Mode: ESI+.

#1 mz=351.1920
(349.1822 7); (267.1125 8) C16H15N2O2+ (C2H12O3 lost); (266.1230 4); (249.0973 11); (248.1095 5); (221.1016 10); (220.1188 6); (195.1136 4); (181.0972 4); (173.1292 21) C8H17N2O2+; (167.1212 5); (156.0777 36); (147.0443 8) C9H7O2+; (137.0798 14); (136.0752 100) C8H10NO+; (129.1010 54) C6H13N2O+; (119.0484 16) C8H7O+; (110.0704 38); (95.0615 4); (91.0542 17) C7H7+; (86.0954 8) C5H12N+; (84.0818 14) C5H10N+
Annotation: Tentative composition C18H27N2O5+. Likely class: Carboxylic acids and derivatives. Elutes at 3.0 min.

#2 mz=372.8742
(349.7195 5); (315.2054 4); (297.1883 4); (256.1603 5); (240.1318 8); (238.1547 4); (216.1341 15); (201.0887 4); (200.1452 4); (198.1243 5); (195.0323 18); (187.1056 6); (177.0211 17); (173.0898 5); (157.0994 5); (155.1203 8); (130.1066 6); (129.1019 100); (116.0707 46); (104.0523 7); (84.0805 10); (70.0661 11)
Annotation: By mass alone: 116.0707 C5H10NO2+, 84.0805 C5H10N+, 70.0661 C4H8N+. Elutes at 3.0 min.

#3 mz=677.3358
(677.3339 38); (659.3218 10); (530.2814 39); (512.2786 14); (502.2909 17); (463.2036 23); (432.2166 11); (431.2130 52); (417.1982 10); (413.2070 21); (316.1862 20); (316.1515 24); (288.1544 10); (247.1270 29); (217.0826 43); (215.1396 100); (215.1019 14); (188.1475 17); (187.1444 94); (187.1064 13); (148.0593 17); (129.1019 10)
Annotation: Ranked ion formulas (unconfirmed): C37H49N4O6S+ (score 0.08, explains 100%). Precursor loses H2O to 659.3218. Elutes at 3.1 min.

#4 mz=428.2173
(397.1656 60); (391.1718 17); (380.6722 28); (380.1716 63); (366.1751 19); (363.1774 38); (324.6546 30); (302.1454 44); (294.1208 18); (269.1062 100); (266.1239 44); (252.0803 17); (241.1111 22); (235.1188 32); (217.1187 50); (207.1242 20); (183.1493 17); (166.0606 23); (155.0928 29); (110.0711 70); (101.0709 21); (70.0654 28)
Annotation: Ranked ion formulas (unconfirmed): C23H30N3O5+ (score 0.16, explains 91%). By mass alone: 101.0709 C4H9N2O+, 70.0654 C4H8N+. Elutes at 3.1 min.

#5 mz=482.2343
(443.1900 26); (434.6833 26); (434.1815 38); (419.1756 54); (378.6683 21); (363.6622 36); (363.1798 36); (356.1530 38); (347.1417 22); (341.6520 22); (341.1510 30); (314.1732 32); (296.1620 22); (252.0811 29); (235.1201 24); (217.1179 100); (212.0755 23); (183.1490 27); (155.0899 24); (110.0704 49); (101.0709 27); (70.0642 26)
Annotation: By mass alone: 101.0709 C4H9N2O+, 70.0642 C4H8N+. Elutes at 3.1 min.

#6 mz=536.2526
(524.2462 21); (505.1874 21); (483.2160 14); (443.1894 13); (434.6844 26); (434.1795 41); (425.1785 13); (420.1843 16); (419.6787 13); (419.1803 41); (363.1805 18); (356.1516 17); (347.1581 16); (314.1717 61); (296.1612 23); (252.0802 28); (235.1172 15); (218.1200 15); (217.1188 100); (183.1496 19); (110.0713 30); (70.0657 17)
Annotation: By mass alone: 70.0657 C4H8N+. Elutes at 3.1 min.

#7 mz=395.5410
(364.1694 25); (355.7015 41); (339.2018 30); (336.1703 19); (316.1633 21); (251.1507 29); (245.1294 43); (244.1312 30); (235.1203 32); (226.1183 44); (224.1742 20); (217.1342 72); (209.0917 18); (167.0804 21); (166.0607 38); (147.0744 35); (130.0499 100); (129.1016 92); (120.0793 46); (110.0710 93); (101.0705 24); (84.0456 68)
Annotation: By mass alone: 101.0705 C4H9N2O+, 84.0456 C4H6NO+. Elutes at 3.1 min.

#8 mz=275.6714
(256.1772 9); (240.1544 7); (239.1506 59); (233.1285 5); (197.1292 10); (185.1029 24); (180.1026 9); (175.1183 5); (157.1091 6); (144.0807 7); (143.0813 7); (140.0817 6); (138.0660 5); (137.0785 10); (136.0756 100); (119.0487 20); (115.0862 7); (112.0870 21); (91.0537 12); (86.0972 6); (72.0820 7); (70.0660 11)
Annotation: By mass alone: 72.0820 C4H10N+, 70.0660 C4H8N+. Elutes at 3.2 min.

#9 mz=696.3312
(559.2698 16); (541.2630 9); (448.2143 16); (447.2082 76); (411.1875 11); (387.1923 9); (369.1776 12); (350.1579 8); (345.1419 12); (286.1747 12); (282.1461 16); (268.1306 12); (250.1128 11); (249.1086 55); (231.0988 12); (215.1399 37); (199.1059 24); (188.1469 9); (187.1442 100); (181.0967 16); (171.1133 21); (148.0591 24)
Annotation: Tentative composition C32H47N7NaO9+. This ion alone may not settle the call. Elutes at 3.2 min.

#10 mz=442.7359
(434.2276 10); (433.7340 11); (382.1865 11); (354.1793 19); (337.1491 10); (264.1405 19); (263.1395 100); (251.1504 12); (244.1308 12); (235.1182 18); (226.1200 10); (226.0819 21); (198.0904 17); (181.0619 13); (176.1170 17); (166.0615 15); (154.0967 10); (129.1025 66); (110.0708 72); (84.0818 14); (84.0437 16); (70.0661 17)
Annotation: By mass alone: 84.0818 C5H10N+, 70.0661 C4H8N+. Elutes at 3.2 min.

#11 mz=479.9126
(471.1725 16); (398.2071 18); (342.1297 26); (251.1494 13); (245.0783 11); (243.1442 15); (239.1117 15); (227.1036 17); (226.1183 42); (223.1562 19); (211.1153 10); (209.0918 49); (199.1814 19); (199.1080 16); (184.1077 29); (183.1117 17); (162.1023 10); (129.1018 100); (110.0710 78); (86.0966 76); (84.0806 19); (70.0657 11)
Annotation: By mass alone: 86.0966 C5H12N+, 84.0806 C5H10N+, 70.0657 C4H8N+. Elutes at 3.2 min.

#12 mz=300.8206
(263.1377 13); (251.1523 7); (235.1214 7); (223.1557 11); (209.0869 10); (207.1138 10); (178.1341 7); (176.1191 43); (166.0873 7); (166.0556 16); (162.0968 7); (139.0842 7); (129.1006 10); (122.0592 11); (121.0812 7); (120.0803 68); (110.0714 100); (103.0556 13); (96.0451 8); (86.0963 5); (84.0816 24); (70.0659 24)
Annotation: By mass alone: 86.0963 C5H12N+, 84.0816 C5H10N+, 70.0659 C4H8N+. Elutes at 3.3 min.

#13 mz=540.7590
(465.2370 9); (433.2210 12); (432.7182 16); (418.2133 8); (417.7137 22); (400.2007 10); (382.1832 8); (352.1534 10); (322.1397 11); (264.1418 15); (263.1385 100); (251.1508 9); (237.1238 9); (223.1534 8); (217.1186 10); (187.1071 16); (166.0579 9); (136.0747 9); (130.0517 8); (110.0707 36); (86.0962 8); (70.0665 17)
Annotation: By mass alone: 86.0962 C5H12N+, 70.0665 C4H8N+. Elutes at 3.3 min.

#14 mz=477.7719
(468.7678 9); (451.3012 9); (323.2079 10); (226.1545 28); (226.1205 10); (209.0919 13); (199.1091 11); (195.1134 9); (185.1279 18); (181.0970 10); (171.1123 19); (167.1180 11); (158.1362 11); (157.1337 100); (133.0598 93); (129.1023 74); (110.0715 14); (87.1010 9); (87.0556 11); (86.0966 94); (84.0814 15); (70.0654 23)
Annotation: By mass alone: 87.0556 C3H7N2O+, 86.0966 C5H12N+, 84.0814 C5H10N+, 70.0654 C4H8N+. Elutes at 3.3 min.

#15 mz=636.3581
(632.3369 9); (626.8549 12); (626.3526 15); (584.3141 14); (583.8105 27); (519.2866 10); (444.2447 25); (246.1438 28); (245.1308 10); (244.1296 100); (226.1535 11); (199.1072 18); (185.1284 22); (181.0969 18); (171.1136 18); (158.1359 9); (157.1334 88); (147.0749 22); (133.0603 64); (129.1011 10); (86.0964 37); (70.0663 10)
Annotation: By mass alone: 86.0964 C5H12N+, 70.0663 C4H8N+. Elutes at 3.3 min.

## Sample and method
Source given for the study: food metagenome
Mass spectrometer: maXis
Preparation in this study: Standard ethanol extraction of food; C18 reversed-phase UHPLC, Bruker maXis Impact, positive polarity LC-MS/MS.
Extract: ethanol
Method: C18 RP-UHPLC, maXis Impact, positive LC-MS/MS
Material: Sour_cream
Data set: GFOP - Food - Plate13 complex
Keywords: Global FoodOmics, GFOP, food, complex foods, metabolome, microbiome
